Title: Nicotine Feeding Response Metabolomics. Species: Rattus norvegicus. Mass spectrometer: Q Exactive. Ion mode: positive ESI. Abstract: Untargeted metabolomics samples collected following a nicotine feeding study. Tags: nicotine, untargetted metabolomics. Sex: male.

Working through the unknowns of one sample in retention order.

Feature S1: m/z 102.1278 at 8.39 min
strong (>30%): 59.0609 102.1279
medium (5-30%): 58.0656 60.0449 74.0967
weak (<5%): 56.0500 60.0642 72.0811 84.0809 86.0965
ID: Ion C6H16N+, likely [M+H]+ of C6H15N; structure open.

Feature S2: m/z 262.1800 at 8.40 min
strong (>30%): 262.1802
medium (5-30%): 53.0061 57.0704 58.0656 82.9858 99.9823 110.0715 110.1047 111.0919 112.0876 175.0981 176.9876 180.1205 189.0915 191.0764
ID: Best ion formula, uncertain: C16H24NO2+.

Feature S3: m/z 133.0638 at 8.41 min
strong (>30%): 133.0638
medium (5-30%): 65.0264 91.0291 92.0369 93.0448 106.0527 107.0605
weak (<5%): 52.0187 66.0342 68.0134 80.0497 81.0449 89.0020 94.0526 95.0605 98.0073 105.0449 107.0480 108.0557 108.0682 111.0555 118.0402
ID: Losses from the precursor: HCN to 106.0527. Fragments with one fitting formula: 118.0402 C6H4N3+, 105.0449 C6H5N2+, 93.0448 C5H5N2+, 91.0291 C5H3N2+, 66.0342 C4H4N+.
